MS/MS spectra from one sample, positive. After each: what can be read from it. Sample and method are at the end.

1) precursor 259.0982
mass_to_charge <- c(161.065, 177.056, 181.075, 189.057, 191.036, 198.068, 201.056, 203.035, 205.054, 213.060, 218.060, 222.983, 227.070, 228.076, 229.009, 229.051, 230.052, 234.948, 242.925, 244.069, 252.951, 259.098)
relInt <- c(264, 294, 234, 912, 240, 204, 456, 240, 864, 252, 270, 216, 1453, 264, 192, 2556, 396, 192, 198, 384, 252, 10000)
The ion is C15H15O4+. A better scan would help confirm this. Estimated probability 0.94. Observed at 276 s.
Structure candidates for C15H14O4 [M+H]+, most likely first: 5-Methoxyseselin, COc1cc2c(c3oc(=O)ccc13)C=CC(C)(C)O2 0.07; 4-methoxy-8,8-dimethylpyrano[2,3-f]chromen-2-one, COc1cc(=O)oc2c3c(ccc12)OC(C)(C)C=C3 0.05; Alloxanthoxyletin, COc1cc2oc(=O)ccc2c2c1C=CC(C)(C)O2 0.04; other 0.84
Peaks: 259.098: precursor; 229.051: C13H9O4+ (loss of C2H6); 227.070: C14H11O3+ (loss of CH4O); 203.035: C11H7O4+ (loss of C4H8); 201.056: C12H9O3+ (loss of C3H6O); 191.036: C10H7O4+ (loss of C5H8); 177.056: C10H9O3+ (loss of C5H6O)

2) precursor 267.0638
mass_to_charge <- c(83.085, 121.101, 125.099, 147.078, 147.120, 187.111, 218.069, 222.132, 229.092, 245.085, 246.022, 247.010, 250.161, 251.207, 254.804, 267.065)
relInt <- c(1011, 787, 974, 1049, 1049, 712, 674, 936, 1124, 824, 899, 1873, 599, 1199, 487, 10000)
Best ion formula, uncertain: C14H12NaO4+. This ion alone may not settle the call. Observed at 277 s.

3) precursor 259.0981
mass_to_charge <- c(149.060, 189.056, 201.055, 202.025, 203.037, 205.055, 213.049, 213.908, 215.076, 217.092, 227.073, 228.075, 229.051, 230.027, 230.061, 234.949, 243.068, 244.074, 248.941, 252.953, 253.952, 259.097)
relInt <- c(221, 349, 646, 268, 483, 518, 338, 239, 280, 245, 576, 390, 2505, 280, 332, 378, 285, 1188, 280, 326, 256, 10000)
Best ion formula, uncertain: C15H15O4+. Estimated probability 0.86. Observed at 277 s.
Structure candidates for C15H14O4 [M+H]+, most likely first: Xanthoxyletin, COc1c2c(cc3oc(=O)ccc13)OC(C)(C)C=C2 0.10; 5-Methoxyseselin, COc1cc2c(c3oc(=O)ccc13)C=CC(C)(C)O2 0.05; Alloxanthoxyletin, COc1cc2oc(=O)ccc2c2c1C=CC(C)(C)O2 0.03; other 0.82
Peaks: 259.097: precursor; 243.068: C14H11O4+ (loss of CH4); 229.051: C13H9O4+ (loss of C2H6); 227.073: C14H11O3+ (loss of CH4O); 201.055: C12H9O3+ (loss of C3H6O); 189.056: C11H9O3+ (loss of C4H6O); 149.060: C9H9O2+ (loss of C6H6O2)

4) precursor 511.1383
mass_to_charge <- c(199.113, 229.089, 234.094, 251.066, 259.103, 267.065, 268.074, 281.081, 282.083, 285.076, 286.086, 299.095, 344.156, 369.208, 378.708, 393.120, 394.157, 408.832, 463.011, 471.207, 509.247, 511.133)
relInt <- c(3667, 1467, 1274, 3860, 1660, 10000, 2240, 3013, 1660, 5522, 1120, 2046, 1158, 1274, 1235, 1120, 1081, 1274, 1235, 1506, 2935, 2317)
Best ion formula, uncertain: C28H24NaO8+. This ion alone may not settle the call. Estimated probability 0.55. Observed at 277 s.
Peaks: 511.133: precursor; 299.095: C17H15O5+; 229.089: C14H13O3+; 199.113: C14H15O+

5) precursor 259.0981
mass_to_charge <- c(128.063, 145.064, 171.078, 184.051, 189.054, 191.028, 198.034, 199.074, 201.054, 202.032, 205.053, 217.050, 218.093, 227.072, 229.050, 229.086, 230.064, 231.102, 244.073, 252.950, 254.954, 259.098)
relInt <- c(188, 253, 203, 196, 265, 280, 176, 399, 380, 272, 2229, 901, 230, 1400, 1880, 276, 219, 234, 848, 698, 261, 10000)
The ion is C15H15O4+. Estimated probability 0.90. Observed at 283 s.
Peaks: 259.098: precursor; 231.102: C14H15O3+ (loss of CO); 229.086: C14H13O3+ (loss of CH2O); 229.050: C13H9O4+ (loss of C2H6); 227.072: C14H11O3+ (loss of CH4O); 217.050: C12H9O4+ (loss of C3H6); 201.054: C12H9O3+ (loss of C3H6O); 189.054: C11H9O3+ (loss of C4H6O); 145.064: C10H9O+ (loss of C5H6O3)

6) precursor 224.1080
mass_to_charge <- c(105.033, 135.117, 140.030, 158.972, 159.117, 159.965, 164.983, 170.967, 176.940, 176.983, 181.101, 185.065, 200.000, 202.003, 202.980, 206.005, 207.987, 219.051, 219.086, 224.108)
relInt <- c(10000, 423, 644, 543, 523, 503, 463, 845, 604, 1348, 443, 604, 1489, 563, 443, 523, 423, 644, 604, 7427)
The ion is C15H14NO+. A better scan would help confirm this. Estimated probability 0.98. Observed at 283 s.
Peaks: 224.108: precursor; 181.101: C14H13+ (loss of HNCO); 105.033: C7H5O+ (loss of C8H9N)

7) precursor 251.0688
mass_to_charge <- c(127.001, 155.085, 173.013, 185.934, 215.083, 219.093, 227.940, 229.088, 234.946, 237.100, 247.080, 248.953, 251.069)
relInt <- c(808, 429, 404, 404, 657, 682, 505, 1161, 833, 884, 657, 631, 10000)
The ion is C14H12NaO3+. This ion alone may not settle the call. Observed at 285 s.

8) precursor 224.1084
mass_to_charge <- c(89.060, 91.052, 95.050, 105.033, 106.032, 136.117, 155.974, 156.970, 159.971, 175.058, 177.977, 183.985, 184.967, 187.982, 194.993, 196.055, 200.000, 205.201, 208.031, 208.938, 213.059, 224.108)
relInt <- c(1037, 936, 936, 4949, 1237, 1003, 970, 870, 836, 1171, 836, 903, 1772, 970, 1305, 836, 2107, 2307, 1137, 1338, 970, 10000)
The ion is C15H14NO+. A better scan would help confirm this. Observed at 285 s.

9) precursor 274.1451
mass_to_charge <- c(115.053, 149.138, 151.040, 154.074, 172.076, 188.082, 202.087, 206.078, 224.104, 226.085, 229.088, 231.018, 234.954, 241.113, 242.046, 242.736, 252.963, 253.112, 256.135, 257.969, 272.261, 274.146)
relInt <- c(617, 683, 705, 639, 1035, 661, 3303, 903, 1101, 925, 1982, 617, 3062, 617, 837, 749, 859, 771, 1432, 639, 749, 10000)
Best ion formula, uncertain: C16H20NO3+. Observed at 285 s.

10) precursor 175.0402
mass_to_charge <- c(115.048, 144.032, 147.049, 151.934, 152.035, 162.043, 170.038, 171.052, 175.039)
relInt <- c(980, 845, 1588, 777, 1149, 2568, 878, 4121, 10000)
The ion is C10H7O3+. A better scan would help confirm this. Observed at 288 s.

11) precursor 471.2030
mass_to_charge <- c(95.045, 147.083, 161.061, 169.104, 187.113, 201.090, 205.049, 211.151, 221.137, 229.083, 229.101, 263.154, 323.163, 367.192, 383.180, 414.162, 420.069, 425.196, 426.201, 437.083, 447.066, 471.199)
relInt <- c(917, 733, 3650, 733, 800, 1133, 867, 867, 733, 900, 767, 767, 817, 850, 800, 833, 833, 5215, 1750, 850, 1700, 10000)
Tentatively Limonin, CC1(C)OC2CC(=O)OCC23C1CC(=O)C1(C)C3CCC2(C)C(c3ccoc3)OC(=O)C3OC321 (C26H30O8, [M+H]+). Observed at 293 s.

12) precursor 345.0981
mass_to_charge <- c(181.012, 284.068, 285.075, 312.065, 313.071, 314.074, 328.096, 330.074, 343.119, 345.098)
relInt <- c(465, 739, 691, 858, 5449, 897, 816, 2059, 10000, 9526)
The ion is C18H17O7+. Observed at 296 s.

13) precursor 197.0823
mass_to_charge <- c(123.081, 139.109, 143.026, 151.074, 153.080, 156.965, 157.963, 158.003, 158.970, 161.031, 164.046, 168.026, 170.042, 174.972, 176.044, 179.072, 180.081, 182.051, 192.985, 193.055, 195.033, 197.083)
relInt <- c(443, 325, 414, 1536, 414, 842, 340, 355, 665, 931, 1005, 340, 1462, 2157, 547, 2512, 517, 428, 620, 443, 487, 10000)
Best ion formula, uncertain: C10H13O4+. Observed at 296 s.

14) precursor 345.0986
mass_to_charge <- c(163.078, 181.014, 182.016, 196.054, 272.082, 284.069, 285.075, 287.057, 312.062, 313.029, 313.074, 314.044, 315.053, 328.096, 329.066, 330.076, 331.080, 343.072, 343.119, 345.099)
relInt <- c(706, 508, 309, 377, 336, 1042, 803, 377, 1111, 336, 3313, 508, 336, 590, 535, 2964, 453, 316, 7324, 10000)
The ion is C18H17O7+. Estimated probability 1.00. Observed at 297 s.
Peaks: 345.099: precursor; 329.066: C17H13O7+ (loss of CH4); 315.053: C16H11O7+ (loss of C2H6); 313.074: C17H13O6+ (loss of CH4O); 287.057: C15H11O6+ (loss of C3H6O); 285.075: C16H13O5+ (loss of C2H4O2); 181.014: C8H5O5+ (loss of C10H12O2)

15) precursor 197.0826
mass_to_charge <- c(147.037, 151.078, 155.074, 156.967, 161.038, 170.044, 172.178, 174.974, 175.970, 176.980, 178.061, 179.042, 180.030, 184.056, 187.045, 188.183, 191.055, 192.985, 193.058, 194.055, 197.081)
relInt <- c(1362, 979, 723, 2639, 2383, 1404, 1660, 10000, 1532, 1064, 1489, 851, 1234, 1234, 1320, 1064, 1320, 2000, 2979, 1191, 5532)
The ion is C10H13O4+. A better scan would help confirm this. Some main peaks are unassigned, so the spectrum may be mixed. Observed at 297 s.

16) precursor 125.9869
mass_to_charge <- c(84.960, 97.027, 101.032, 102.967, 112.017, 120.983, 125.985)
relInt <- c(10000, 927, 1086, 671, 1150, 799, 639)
Reads as inorganic or metal-containing ion. Estimated probability 0.80. Observed at 297 s.

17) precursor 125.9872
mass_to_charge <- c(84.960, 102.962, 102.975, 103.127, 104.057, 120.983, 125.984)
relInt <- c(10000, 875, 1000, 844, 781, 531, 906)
Likely calcium adduct ion: CaC3H4NO2+. Estimated probability 0.65. Observed at 300 s.

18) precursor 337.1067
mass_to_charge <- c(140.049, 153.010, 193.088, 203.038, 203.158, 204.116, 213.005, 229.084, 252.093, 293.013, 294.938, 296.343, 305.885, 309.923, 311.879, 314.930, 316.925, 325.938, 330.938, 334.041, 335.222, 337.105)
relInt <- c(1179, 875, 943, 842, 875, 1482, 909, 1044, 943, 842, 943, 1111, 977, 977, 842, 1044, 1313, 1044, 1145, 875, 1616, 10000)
Best ion formula, uncertain: C18H18NaO5+. This ion alone may not settle the call. Observed at 305 s.

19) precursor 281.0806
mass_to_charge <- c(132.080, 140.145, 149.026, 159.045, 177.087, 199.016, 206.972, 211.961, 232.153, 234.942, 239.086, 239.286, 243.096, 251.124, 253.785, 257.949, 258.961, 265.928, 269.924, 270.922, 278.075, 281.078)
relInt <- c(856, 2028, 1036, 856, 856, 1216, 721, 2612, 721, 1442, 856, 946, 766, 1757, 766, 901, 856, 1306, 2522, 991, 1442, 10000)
The ion is C15H14NaO4+. This ion alone may not settle the call. Observed at 305 s.

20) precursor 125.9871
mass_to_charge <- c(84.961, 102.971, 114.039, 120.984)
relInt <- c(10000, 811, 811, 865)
Reads as inorganic or metal-containing ion. Estimated probability 0.80. Observed at 305 s.

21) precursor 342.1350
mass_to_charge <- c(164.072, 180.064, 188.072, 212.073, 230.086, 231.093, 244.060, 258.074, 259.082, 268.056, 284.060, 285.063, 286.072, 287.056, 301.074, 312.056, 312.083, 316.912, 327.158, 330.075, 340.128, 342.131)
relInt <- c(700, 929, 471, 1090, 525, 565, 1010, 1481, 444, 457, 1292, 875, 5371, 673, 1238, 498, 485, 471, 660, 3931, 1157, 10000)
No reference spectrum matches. No confident formula. Neutral losses: C4H8 to 286.072. Observed at 306 s.

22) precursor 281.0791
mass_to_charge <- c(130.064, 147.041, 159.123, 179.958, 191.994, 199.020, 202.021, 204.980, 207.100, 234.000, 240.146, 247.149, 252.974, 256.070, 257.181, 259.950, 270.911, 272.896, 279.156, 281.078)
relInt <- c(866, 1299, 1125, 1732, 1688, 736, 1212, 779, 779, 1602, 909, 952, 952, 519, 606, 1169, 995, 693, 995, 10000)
The ion is C15H14NaO4+. This ion alone may not settle the call. Observed at 306 s.

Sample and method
Species: Citrus sinensis
Mass spectrometer: maXis 4G
Preparation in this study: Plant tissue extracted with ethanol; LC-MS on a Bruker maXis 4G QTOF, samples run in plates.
Sample: material: Leaf; health: Survivor; hlb disease rating: 1; strain: Hamlin; genotype: rootstock: Swingle
Data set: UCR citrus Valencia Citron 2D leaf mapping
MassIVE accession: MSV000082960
